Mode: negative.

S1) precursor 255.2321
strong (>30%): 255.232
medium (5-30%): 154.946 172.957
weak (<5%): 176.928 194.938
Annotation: Ion formula probably C16H31O2-. Elutes at 11.7 min. Collision energy 30.

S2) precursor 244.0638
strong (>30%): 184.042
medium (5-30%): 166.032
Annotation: Ion formula probably C10H14NO4S-. Estimated probability 0.70. Elutes at 11.7 min. Collision energy 30.
Peak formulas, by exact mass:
m/z 166.032 C8H8NOS- (loss of C2H6O3)
m/z 184.042 C8H10NO2S- (loss of C2H4O2)

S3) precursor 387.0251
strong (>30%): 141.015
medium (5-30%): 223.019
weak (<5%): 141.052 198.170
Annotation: Probably not a sample metabolite as such: salt cluster ion, C10H15O10Na4-. Estimated probability 0.79. Elutes at 11.7 min. Collision energy 30.

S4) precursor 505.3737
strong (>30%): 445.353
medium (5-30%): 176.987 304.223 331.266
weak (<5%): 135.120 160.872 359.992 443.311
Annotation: Ion formula probably C27H53O8-. This scan alone may not settle the call. Estimated probability 0.88. Elutes at 11.7 min. Collision energy 30.
Peak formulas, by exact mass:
m/z 445.353 C25H49O6- (loss of C2H4O2)

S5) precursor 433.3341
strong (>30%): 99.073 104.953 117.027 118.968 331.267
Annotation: Ion formula probably C27H45O4-. This scan alone may not settle the call. Some main peaks are unassigned, so the spectrum may be mixed. Elutes at 11.7 min. Collision energy 30.

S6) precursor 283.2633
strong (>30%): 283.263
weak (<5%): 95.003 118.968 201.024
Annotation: The ion is C18H35O2-. Elutes at 11.7 min. Collision energy 30.

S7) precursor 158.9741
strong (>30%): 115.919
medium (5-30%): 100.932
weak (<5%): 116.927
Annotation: Reads as inorganic or metal-containing ion. Estimated probability 0.80. Elutes at 11.7 min. Collision energy 30.

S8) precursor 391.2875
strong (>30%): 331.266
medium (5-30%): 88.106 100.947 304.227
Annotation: Ion formula probably C21H43O4S-. This scan alone may not settle the call. Estimated probability 0.70. Elutes at 11.7 min. Collision energy 30.
Peak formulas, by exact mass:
m/z 331.266 C19H39O2S- (loss of C2H4O2)

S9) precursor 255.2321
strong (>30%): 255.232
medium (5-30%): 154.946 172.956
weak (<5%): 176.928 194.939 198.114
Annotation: Ion formula probably C16H31O2-. Elutes at 11.7 min. Collision energy 30.

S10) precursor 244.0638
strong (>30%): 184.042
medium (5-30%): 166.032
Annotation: Ion formula probably C10H14NO4S-. This scan alone may not settle the call. Estimated probability 0.89. Elutes at 11.8 min. Collision energy 30.
Peak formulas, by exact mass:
m/z 166.032 C8H8NOS- (loss of C2H6O3)
m/z 184.042 C8H10NO2S- (loss of C2H4O2)

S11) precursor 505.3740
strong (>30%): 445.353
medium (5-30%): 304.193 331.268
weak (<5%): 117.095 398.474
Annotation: Ion formula probably C27H53O8-. Estimated probability 0.83. Elutes at 11.8 min. Collision energy 30.
Peak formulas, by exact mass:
m/z 445.353 C25H49O6- (loss of C2H4O2)

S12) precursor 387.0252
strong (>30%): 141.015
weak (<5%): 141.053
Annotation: Probably not a sample metabolite as such: salt cluster ion, C10H15O10Na4-. Estimated probability 0.79. Elutes at 11.8 min. Collision energy 30.

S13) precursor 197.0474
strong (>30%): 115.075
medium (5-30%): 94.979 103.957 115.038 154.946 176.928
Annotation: Ranked ion formulas (unconfirmed): C6H13O5S- (71% of fragment height). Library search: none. Elutes at 11.8 min. Collision energy 30.

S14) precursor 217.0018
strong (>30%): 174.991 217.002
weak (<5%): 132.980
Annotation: Precursor loses C2H2O to 174.991. Ranked ion formulas (unconfirmed): C4H11O6P2- (83% of fragment height); C6H6N2O5P- (83% of fragment height). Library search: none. Elutes at 11.8 min. Collision energy 30.

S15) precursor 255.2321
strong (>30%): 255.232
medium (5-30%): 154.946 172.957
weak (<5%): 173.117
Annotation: Ion formula probably C16H31O2-. Elutes at 11.8 min. Collision energy 30.

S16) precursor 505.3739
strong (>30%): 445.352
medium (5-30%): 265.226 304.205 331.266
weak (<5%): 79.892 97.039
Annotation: The ion is C27H53O8-. This scan alone may not settle the call. Estimated probability 0.91. Elutes at 11.8 min. Collision energy 30.
Peak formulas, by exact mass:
m/z 445.352 C25H49O6- (loss of C2H4O2)

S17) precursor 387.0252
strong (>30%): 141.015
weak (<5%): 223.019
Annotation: Probably not a sample metabolite as such: salt cluster ion, C10H15O10Na4-. Estimated probability 0.79. Elutes at 11.8 min. Collision energy 30.

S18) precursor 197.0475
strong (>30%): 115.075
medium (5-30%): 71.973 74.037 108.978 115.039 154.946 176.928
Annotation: Ranked ion formulas (unconfirmed): C6H13O5S- (52% of fragment height). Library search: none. Elutes at 11.8 min. Collision energy 30.

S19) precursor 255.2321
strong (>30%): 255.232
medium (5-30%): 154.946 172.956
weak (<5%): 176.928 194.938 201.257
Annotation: Ion formula probably C16H31O2-. Elutes at 11.8 min. Collision energy 30.

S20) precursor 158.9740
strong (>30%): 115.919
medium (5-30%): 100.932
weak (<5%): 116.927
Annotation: Reads as inorganic or metal-containing ion. Estimated probability 0.80. Elutes at 11.8 min. Collision energy 30.

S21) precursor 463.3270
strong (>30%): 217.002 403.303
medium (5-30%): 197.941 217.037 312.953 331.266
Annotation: Ion formula probably C24H47O8-. This scan alone may not settle the call. Some main peaks are unassigned, so the spectrum may be mixed. Elutes at 11.9 min. Collision energy 30.

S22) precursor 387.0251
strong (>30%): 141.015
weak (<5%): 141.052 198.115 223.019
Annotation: Probably not a sample metabolite as such: salt cluster ion, C10H15O10Na4-. Estimated probability 0.79. Elutes at 11.9 min. Collision energy 30.

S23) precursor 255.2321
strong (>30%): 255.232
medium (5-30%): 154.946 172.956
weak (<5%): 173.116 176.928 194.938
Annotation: Ion formula probably C16H31O2-. Elutes at 11.9 min. Collision energy 30.

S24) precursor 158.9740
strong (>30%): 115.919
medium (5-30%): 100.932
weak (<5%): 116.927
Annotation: Reads as inorganic or metal-containing ion. Estimated probability 0.80. Elutes at 11.9 min. Collision energy 30.

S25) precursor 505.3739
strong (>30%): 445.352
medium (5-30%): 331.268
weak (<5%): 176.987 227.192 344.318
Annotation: The ion is C27H53O8-. This scan alone may not settle the call. Estimated probability 0.91. Elutes at 11.9 min. Collision energy 30.
Peak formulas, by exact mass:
m/z 445.352 C25H49O6- (loss of C2H4O2)

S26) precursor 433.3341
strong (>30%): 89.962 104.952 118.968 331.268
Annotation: Ion formula probably C27H45O4-. This scan alone may not settle the call. Some main peaks are unassigned, so the spectrum may be mixed. Elutes at 11.9 min. Collision energy 30.

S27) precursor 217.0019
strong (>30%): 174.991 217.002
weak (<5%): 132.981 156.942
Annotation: Precursor loses C2H2O to 174.991. Ranked ion formulas (unconfirmed): C4H11O6P2- (75% of fragment height). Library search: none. Elutes at 11.9 min. Collision energy 30.

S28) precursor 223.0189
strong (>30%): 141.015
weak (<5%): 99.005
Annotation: Ranked ion formulas (unconfirmed): C5H7N2O8- (63% of fragment height). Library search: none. Elutes at 11.9 min. Collision energy 30.

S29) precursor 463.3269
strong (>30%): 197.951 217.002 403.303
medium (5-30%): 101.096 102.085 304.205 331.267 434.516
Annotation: Ion formula probably C24H47O8-. This scan alone may not settle the call. Some main peaks are unassigned, so the spectrum may be mixed. Elutes at 11.9 min. Collision energy 30.

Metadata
Organism: Homo sapiens
Acquired on: Thermo Q Exactive Plus Orbitrap
Study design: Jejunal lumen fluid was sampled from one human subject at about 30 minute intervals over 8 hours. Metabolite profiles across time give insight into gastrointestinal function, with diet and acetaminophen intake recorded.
Sample: material: jejunum lumen supernatant; method: CSH, negative mode; time: time point 8; factor: Time point 8
Dataset: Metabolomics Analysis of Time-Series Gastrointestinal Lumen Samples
